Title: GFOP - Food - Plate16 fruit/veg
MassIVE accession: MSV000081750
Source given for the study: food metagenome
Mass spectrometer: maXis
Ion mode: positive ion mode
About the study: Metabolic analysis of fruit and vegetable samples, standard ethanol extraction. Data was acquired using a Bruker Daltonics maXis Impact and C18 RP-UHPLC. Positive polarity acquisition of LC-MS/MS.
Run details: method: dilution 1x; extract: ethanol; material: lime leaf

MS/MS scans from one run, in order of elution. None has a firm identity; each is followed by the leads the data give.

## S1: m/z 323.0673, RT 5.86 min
323.068 10 precursor
287.090 9 C16H15O5+ loss of HCl
204.038 10
203.033 100 C11H7O4+
159.045 5 C10H7O2+
147.043 9 C9H7O2+
131.047 4
Call: [M+H]+ of C16H15ClO5; best candidate, uncertain: CC(C)(Cl)C(O)COc1c2ccoc2cc2oc(=O)ccc12.
Ranked candidates for C16H15ClO5 [M+H]+: CC(C)(Cl)C(O)COc1c2ccoc2cc2oc(=O)ccc12 (0.56) | CC(C)(Cl)C(O)COc1coc2cc3oc(=O)ccc3cc12 (in silico) (0.03) | not listed (0.41)

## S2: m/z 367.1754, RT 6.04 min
223.129 6
206.124 6
205.123 16 C13H17O2+
177.128 14 C12H17O+
161.134 5
159.118 10
150.135 5
149.131 11 C11H17+
145.047 16
137.133 100 C10H17+
135.115 7
127.043 7
121.061 10
97.032 4
95.087 25
93.070 5 C7H9+
81.070 8 C6H9+
Call: Best ion formula, uncertain: C19H27O7+. Another ion of the same compound would help confirm this.

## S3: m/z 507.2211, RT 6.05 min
507.220 92 precursor
425.175 11 C19H30NaO9+ loss of C5H6O
409.180 5
408.173 26
407.167 86
397.152 4
363.177 5 C18H28NaO6+
297.096 5
286.097 16
285.095 100
281.137 4
264.127 5
263.125 4 C13H20NaO4+
245.113 4 C13H18NaO3+
219.022 5
203.051 6 C6H12NaO6+
186.046 7
185.041 93 C6H10NaO5+
167.034 6 C8H7O4+
138.136 5
137.132 11 C10H17+
123.043 6 C7H7O2+
Call: Best ion formula, uncertain: C24H36NaO10+.

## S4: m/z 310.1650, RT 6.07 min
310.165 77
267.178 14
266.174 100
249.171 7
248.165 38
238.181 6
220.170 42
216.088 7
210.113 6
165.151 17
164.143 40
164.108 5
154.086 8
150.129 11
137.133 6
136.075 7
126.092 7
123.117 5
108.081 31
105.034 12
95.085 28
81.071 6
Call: Mass differences fit CO2 to 266.174. Candidate ion formulas, none certain: C16H24NO5+ (82% of fragment height). Under C16H24NO5+: fragment formulas: 266.174 C15H24NO3+, 248.165 C15H22NO2+, 220.170 C14H22NO+, 210.113 C11H16NO3+, 164.143 C11H18N+, 154.086 C8H12NO2+, 137.133 C10H17+, 136.075 C8H10NO+, 123.117 C9H15+, 108.081 C7H10N+, 105.034 C7H5O+, 95.085 C7H11+, 81.071 C6H9+.

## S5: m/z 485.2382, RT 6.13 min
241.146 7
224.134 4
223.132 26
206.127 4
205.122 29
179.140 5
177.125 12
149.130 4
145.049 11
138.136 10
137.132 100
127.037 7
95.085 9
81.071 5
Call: By mass alone: 137.132 C10H17+, 95.085 C7H11+.

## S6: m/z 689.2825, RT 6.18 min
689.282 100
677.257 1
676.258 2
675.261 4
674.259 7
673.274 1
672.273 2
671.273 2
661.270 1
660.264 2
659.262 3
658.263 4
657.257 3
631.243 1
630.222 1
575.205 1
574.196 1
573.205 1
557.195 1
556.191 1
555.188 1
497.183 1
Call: Mass differences fit H2O to 671.273, CH4O to 657.257.

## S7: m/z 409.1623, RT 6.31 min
409.162 100 precursor
295.006 4
277.003 4
249.024 8
243.027 5
242.013 7
240.021 4
226.020 8
225.016 36 C11H6NaO4+
224.006 20
209.145 4
208.144 59
207.135 14 C11H20NaO2+
204.037 10
203.033 7 C11H7O4+
177.125 25 C10H18NaO+
176.117 4
136.118 4
135.079 8
110.070 12
109.059 4
107.084 4
Call: Ion formula C22H26NaO6+; adduct and structure open.

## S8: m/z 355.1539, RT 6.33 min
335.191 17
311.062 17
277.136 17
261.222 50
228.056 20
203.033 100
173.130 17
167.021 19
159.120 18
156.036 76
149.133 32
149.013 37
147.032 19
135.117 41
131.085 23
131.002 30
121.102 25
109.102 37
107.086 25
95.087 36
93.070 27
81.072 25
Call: Best ion formula, uncertain: C21H23O5+. Much of the strong signal is not assigned to this ion.

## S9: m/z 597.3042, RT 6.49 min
391.170 7 C14H32O10P+
338.276 30
337.275 100 C21H37O3+
327.143 7 C16H23O7+
205.118 5
137.131 10 C10H17+
109.100 7 C8H13+
95.086 5 C7H11+
Call: Tentatively the lipid LPI 18:2 (C27H49O12P, [M+H]+).

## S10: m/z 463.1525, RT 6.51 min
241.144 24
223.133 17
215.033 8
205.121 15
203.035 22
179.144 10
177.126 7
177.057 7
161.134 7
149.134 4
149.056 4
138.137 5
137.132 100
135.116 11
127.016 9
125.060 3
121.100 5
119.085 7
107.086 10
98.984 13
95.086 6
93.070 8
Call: By mass alone: 137.132 C10H17+, 119.085 C9H11+, 107.086 C8H11+, 95.086 C7H11+, 93.070 C7H9+.

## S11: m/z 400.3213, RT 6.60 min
400.321 100 precursor
337.210 2
315.289 8
314.284 36 C22H36N+ loss of C4H6O2
176.138 2
137.133 2 C10H17+
87.044 2 C4H7O2+
Call: Best ion formula, uncertain: C26H42NO2+.

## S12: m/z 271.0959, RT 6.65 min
204.037 13
203.034 100 C11H7O4+ loss of C5H8
175.033 3
164.072 4
159.044 11 C10H7O2+
148.047 4
147.044 42 C9H7O2+
131.048 7 C9H7O+
Call: [M+H]+ of C16H14O4; best candidate, uncertain: Imperatorin, CC(C)=CCOc1c2occc2cc2ccc(=O)oc12.
Ranked candidates for C16H14O4 [M+H]+: Imperatorin, CC(C)=CCOc1c2occc2cc2ccc(=O)oc12 (0.60) | isoimperatorin, CC(C)=CCOc1c2ccoc2cc2oc(=O)ccc12 (0.09) | 9-(2-methylbut-3-en-2-yloxy)furo[3,2-g]chromen-7-one, C=CC(C)(C)Oc1c2occc2cc2ccc(=O)oc12 (0.09) | not listed (0.22)

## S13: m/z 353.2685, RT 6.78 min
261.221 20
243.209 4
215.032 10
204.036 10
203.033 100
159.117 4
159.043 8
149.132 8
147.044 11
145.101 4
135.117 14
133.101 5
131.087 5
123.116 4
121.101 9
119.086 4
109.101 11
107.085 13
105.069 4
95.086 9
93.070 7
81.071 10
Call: C21H37O4+; most likely C21H36O4 as [M+H]+. No structure assigned. Much of the strong signal is not assigned to this ion.

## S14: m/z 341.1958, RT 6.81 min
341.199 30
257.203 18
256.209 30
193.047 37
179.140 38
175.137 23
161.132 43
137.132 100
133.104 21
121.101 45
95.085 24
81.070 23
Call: Mass differences fit C6H12O6 to 161.132. By mass alone: 161.132 C12H17+, 137.132 C10H17+, 121.101 C9H13+, 95.085 C7H11+, 81.070 C6H9+.

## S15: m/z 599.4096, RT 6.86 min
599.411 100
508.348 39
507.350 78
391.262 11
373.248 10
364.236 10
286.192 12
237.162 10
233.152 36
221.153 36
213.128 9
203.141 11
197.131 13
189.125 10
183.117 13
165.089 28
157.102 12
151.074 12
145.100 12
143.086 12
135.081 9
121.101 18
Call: Ion formula C40H55O4+; adduct and structure open.
